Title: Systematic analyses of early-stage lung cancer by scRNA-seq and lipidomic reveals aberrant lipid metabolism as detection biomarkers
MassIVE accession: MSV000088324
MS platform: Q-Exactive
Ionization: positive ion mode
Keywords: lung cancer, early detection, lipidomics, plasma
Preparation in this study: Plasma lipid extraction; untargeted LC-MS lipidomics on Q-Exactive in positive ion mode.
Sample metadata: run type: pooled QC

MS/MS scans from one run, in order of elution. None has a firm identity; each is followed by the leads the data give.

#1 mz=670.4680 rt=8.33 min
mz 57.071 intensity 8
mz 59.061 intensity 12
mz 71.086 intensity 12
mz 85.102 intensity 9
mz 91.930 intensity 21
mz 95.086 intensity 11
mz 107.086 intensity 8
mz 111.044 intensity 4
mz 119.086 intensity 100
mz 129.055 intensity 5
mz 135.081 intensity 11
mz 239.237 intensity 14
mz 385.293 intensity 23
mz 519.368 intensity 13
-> Ion C40H64NO7+, likely [M+NH4]+ of C40H60O7; structure open.
Fragment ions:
57.071: C4H9+
71.086: C5H11+
85.102: C6H13+
95.086: C7H11+
107.086: C8H11+
111.044: C6H7O2+
119.086: C9H11+
129.055: C6H9O3+
135.081: C9H11O+
239.237: C16H31O+
519.368: C31H51O6+

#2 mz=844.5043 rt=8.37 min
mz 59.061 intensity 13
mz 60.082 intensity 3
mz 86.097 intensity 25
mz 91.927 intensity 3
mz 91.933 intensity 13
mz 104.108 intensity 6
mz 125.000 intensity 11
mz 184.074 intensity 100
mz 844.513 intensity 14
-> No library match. No formula scored well. Low-mass fragments fit 104.108 C5H14NO+, 86.097 C5H12N+, 59.061 C2H7N2+.

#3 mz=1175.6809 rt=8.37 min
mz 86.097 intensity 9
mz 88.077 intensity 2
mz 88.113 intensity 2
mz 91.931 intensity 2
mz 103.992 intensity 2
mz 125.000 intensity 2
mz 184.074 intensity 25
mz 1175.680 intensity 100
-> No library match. No formula scored well. Low-mass fragments fit 88.113 C5H14N+, 88.077 C4H10NO+, 86.097 C5H12N+.
